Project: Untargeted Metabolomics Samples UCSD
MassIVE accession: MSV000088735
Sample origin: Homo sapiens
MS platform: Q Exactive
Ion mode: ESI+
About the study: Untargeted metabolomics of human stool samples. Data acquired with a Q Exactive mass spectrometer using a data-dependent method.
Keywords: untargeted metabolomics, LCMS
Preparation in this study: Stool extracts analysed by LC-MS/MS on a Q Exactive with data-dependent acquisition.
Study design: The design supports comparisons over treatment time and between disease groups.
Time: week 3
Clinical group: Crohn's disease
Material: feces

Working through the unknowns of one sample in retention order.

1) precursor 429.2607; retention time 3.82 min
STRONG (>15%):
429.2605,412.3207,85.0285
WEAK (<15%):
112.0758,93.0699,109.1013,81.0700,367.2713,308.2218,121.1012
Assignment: Ion formula probably C24H38NaO5+. A better scan would help confirm this.

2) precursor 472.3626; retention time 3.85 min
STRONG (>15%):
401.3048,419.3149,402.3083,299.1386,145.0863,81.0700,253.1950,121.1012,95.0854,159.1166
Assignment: Likely formula C26H46O6 ([M+NH4]+, ion C26H50NO6+). Estimated probability 0.85.
Structure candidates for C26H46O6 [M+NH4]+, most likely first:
0.44 27-Norcholestanehexol, CC(CCC(O)C(O)CO)C1CCC2C3C(O)CC4CC(O)CCC4(C)C3CC(O)C12C
0.56 not listed

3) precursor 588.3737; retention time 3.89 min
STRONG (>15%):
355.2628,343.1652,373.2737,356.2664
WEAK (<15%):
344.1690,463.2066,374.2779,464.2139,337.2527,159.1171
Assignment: Likely formula C30H50O10 ([M+NH4]+, ion C30H54NO10+). Some main peaks are unassigned, so the spectrum may be mixed.

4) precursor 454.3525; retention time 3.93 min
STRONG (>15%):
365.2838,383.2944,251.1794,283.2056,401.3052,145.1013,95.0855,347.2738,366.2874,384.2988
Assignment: Likely formula C26H44O5 ([M+NH4]+, ion C26H48NO5+). Estimated probability 0.88.

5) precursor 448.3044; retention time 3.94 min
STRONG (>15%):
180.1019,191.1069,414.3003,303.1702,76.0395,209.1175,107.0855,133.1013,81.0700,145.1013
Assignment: [M+H-H2O]+ of C26H43NO6; a weak lead is glycocholic acid, CC(CCC(=O)NCC(=O)O)C1CCC2C3C(O)CC4CC(O)CCC4(C)C3CC(O)C12C or something close to it. A better scan would help confirm this. Estimated probability 0.52.
Structure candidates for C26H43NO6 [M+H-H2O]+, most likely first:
0.17 glycocholic acid, CC(CCC(=O)NCC(=O)O)C1CCC2C3C(O)CC4CC(O)CCC4(C)C3CC(O)C12C
0.83 not listed

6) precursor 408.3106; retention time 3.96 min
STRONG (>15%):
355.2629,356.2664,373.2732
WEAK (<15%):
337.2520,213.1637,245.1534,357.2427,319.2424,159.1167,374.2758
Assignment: Precursor loses H2O + NH3 to 373.2732. [M+NH4]+ of C24H38O4; a weak lead is 7alpha-hydroxy-3-oxo-5beta-cholan-24-oate, CC(CCC(=O)O)C1CCC2C3C(O)CC4CC(=O)CCC4(C)C3CCC12C or something close to it. Likely class: Steroids and steroid derivatives. Estimated probability 0.68.
Structure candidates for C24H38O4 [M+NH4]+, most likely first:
0.30 Apocholic acid, CC(CCC(=O)O)C1CCC2=C3CCC4CC(O)CCC4(C)C3CC(O)C21C
0.12 7alpha-hydroxy-3-oxo-5beta-cholan-24-oate, CC(CCC(=O)O)C1CCC2C3C(O)CC4CC(=O)CCC4(C)C3CCC12C
0.58 not listed

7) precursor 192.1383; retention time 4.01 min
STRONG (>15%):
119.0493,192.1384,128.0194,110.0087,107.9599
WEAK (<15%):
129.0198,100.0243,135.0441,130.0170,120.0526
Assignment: The ion is C12H18NO+.

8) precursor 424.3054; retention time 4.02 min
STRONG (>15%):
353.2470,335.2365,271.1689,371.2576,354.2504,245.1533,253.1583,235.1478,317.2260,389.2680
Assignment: Precursor loses H2O + NH3 to 389.2680. Tentatively 7-Ketodeoxycholic acid, CC(CCC(=O)O)C1CCC2C3C(=O)CC4CC(O)CCC4(C)C3CC(O)C12C (C24H38O5, [M+NH4]+). Likely class: Steroids and steroid derivatives. Estimated probability 0.67.
Structure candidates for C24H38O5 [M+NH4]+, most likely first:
0.67 7-Ketodeoxycholic acid, CC(CCC(=O)O)C1CCC2C3C(=O)CC4CC(O)CCC4(C)C3CC(O)C12C
0.33 not listed

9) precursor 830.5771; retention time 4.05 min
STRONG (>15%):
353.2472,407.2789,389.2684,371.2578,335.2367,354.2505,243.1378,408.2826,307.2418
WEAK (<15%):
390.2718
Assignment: Likely 3-alpha-7-beta-12-keto, CC(CCC(=O)O)C1CCC2C3C(O)CC4CC(O)CCC4(C)C3CC(=O)C12C or a close isomer (C24H38O5, [2M+NH4]+). Likely class: Steroids and steroid derivatives. This ion alone may not settle the call. Estimated probability 0.76.

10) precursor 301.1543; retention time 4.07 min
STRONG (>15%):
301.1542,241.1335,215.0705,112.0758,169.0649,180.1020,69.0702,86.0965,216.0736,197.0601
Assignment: Precursor loses C2H4O2 to 241.1335. Likely formula C17H20N2O3 ([M+H]+, ion C17H21N2O3+). A better scan would help confirm this. Estimated probability 0.90.
Structure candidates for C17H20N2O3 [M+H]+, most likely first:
0.24 C=CC1=C(C)C(=O)NC1=Cc1[nH]c(C)c(CCC(=O)O)c1C
0.10 C=CC1=C(C)C(=Cc2[nH]c(C)c(CCC(=O)O)c2C)NC1=O
0.66 not listed

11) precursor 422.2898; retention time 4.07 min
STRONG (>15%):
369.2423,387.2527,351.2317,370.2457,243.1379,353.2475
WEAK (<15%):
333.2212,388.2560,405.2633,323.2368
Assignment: Precursor loses NH3 to 405.2633, H2O + NH3 to 387.2527. [M+NH4]+ of C24H36O5; a weak lead is 3a-7,12-diketo-cholanic-acid, CC(CCC(=O)O)C1CCC2C3C(=O)CC4CC(O)CCC4(C)C3CC(=O)C12C or something close to it. Estimated probability 0.68.
Structure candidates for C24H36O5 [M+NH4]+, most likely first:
0.45 3a-7,12-diketo-cholanic-acid, CC(CCC(=O)O)C1CCC2C3C(=O)CC4CC(O)CCC4(C)C3CC(=O)C12C
0.55 not listed

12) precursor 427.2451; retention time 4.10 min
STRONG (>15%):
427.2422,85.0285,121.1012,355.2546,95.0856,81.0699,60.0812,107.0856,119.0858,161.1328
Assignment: Low-mass fragments fit 161.1328 C12H17+, 121.1012 C9H13+, 119.0858 C9H11+, 107.0856 C8H11+, 95.0856 C7H11+, 85.0285 C4H5O2+, 81.0699 C6H9+, 60.0812 C3H10N+. Possible markers: 85.0285 (the acylcarnitine marker). Formula: undetermined. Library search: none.

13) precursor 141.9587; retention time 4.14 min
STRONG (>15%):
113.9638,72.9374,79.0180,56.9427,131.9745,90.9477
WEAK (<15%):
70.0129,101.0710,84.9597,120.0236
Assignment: Reads as inorganic or metal-containing ion. Estimated probability 0.80.

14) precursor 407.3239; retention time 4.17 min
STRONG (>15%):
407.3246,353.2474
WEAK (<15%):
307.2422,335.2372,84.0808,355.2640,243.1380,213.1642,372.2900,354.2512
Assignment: The ion is C22H44N2NaO3+. This ion alone may not settle the call.

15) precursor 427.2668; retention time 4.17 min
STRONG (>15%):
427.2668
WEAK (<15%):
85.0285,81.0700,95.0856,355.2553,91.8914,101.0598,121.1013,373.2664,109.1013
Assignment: Low-mass fragments fit 121.1013 C9H13+, 109.1013 C8H13+, 101.0598 C5H9O2+, 95.0856 C7H11+, 85.0285 C4H5O2+, 81.0700 C6H9+. Formula: undetermined. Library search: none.

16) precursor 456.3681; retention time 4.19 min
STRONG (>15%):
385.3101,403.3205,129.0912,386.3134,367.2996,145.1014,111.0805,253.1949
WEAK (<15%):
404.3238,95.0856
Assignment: [M+NH4]+ of C26H46O5; a weak lead is CC(O)C(O)CCC(C)C1CCC2C3C(O)CC4CC(O)CCC4(C)C3CC(O)C12C or something close to it. Estimated probability 0.52.
Structure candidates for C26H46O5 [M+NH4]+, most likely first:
0.22 CC(O)C(O)CCC(C)C1CCC2C3C(O)CC4CC(O)CCC4(C)C3CC(O)C12C
0.13 CC(CCC(O)CCO)C1CCC2C3C(O)CC4CC(O)CCC4(C)C3CC(O)C12C
0.65 not listed

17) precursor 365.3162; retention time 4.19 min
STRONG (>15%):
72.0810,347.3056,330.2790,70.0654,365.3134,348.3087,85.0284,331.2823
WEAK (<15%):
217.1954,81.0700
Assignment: Precursor loses H2O to 347.3056, H2O + NH3 to 330.2790. Tentatively the lipid FA 18:3;O amide of putrescine (C22H40N2O2, [M+H]+). Estimated probability 0.81.

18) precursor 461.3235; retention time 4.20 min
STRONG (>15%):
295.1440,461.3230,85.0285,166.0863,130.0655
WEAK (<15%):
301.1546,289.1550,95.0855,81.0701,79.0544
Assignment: The ion is C26H46NaO5+. This ion alone may not settle the call. Some main peaks are unassigned, so the spectrum may be mixed.

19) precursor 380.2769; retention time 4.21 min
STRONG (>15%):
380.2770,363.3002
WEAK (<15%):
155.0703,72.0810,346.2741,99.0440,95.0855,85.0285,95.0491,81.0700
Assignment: The ion is C20H39NNaO4+. This ion alone may not settle the call. Estimated probability 0.94.

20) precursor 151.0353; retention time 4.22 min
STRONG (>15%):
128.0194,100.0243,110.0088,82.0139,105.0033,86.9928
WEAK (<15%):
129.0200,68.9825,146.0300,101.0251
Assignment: Reads as magnesium adduct ion (MgC5H7N2O2+). Estimated probability 0.79.

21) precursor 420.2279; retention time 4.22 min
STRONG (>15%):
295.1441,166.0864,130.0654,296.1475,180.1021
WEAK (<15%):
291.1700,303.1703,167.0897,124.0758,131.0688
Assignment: Ion formula probably C25H30N3O3+. Estimated probability 0.61.

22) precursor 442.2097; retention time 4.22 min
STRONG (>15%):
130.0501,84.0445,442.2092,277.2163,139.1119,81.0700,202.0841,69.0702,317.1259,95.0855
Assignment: Likely formula C25H29N3O3 ([M+Na]+, ion C25H29N3NaO3+). Estimated probability 0.75.

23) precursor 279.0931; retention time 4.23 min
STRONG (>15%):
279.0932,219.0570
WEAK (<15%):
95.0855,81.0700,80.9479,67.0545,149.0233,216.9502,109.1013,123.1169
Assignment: Ion formula probably C18H16OP+. A better scan would help confirm this.

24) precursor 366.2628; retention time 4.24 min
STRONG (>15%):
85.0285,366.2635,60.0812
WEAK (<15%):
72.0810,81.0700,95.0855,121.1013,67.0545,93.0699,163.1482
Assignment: Tentatively the lipid CAR 14:3 (C21H35NO4, [M+H]+). Estimated probability 0.67.

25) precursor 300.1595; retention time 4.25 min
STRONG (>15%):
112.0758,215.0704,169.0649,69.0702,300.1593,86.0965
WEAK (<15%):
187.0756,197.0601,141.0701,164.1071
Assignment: Tentatively O=C(C=CC=CC=Cc1ccc(O)c(O)c1)N1CCCCC1 (C18H21NO3, [M+H]+). Estimated probability 0.56.
Structure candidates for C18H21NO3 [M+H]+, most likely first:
0.56 O=C(C=CC=CC=Cc1ccc(O)c(O)c1)N1CCCCC1
0.44 not listed

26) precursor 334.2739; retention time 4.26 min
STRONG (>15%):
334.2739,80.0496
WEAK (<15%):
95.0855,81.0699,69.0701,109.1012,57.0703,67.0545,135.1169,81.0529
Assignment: [M]+ of C21H36NO2; a weak lead is 16-pyridin-1-ium-1-ylhexadecanoic acid, O=C(O)CCCCCCCCCCCCCCC[n+]1ccccc1 or something close to it. Estimated probability 0.57.
Structure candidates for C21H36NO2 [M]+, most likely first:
0.57 16-pyridin-1-ium-1-ylhexadecanoic acid, O=C(O)CCCCCCCCCCCCCCC[n+]1ccccc1
0.43 not listed

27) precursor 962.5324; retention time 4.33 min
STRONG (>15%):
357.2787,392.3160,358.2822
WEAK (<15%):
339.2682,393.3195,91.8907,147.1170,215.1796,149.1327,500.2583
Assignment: Likely CC(CCC(=O)O)C1CCC2C3CCC4CC(OS(=O)(=O)O)CCC4(C)C3CC(O)C12C or a close isomer (C24H40O7S, [2M+NH4]+). This ion alone may not settle the call. Estimated probability 0.78.

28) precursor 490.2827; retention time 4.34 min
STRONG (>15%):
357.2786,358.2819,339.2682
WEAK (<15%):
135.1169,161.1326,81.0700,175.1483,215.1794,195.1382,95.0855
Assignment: The ion is C24H44NO7S+. Some main peaks are unassigned, so the spectrum may be mixed.

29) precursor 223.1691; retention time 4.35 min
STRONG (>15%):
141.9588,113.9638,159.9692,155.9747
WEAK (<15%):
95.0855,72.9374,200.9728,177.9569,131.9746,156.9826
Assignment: Likely formula C14H22O2 ([M+H]+, ion C14H23O2+). Some main peaks are unassigned, so the spectrum may be mixed.

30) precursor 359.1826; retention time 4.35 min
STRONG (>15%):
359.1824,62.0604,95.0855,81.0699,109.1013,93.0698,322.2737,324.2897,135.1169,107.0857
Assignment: Likely formula C19H28O5 ([M+Na]+, ion C19H28NaO5+). Estimated probability 0.83.
